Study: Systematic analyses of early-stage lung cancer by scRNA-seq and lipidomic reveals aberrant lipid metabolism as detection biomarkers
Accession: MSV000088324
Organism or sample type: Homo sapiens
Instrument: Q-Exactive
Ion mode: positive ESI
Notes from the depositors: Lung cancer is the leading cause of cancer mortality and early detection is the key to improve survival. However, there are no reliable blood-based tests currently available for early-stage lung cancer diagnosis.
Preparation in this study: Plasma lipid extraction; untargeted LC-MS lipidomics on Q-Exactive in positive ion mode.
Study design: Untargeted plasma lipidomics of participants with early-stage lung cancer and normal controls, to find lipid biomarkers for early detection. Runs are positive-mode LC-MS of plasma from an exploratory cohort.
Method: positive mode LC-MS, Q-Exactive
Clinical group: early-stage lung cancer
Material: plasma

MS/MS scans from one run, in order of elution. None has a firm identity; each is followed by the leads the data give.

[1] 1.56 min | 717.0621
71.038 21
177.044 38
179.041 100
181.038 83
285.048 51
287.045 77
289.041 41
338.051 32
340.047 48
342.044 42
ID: No confident match or formula.

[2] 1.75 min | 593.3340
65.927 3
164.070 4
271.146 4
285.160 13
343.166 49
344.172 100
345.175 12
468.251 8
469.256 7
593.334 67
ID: Likely formula C33H44N4O6 ([M+H]+, ion C33H45N4O6+). (p = 0.74).
Peaks:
271.146 C16H19N2O2+
285.160 C17H21N2O2+
343.166 C19H23N2O4+
468.251 C26H34N3O5+
593.334 C33H45N4O6+ precursor
Chance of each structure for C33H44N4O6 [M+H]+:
16% CCC1=C(C)C(Cc2[nH]c(C=C3N=C(CC4NC(=O)C(C)C4CC)C(C)=C3CCC(=O)O)c(CCC(=O)O)c2C)NC1=O (in silico)
84% none of these

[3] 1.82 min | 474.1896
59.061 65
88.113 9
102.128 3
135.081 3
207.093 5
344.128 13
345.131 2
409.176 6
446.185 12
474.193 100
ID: Low-mass fragments fit 88.113 C5H14N+, 59.061 C2H7N2+.

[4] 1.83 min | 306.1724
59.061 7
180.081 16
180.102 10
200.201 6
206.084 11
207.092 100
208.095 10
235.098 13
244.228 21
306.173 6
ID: Likely formula C18H19N5 ([M+H]+, ion C18H20N5+). (p = 0.72).
Peaks:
59.061 C2H7N2+
180.081 C13H10N+
206.084 C14H10N2+•
207.092 C14H11N2+ loss of C4H9N3
235.098 C14H11N4+ loss of C4H9N
306.173 C18H20N5+ precursor
Chance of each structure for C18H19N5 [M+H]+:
6% C=CCN(C)Cc1ccc(-c2ccccc2-c2nn[nH]n2)cc1 (in silico)
5% CC(C)C=NCc1ccc(-c2ccccc2-c2nn[nH]n2)cc1
89% none of these

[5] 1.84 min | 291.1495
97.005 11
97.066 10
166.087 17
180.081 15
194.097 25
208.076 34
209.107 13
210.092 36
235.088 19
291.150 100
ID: Mass differences fit C4H8 to 235.088. Candidate ion formulas, none certain: C19H19N2O+ (74% of fragment height). Top candidate: [M+H]+ of C19H18N2O. Under C19H19N2O+: assigned ions: 235.088 C15H11N2O+, 210.092 C14H12NO+, 209.107 C14H13N2+, 208.076 C14H10NO+, 194.097 C14H12N+, 180.081 C13H10N+, 97.066 C6H9O+.

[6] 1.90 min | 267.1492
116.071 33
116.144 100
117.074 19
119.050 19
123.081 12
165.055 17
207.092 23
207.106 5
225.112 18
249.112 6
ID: Low-mass fragments fit 116.144 C7H18N+, 116.071 C5H10NO2+.

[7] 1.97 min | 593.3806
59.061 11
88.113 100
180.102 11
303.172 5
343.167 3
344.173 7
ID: Low-mass fragments fit 88.113 C5H14N+, 59.061 C2H7N2+. Candidate ion formulas, none certain: C32H53N2O8+ (90% of fragment height).

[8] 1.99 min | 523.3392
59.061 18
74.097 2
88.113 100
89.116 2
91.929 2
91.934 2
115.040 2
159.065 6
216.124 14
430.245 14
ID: Low-mass fragments fit 88.113 C5H14N+, 59.061 C2H7N2+. Candidate ion formulas, none certain: C28H47N2O7+ (74% of fragment height).
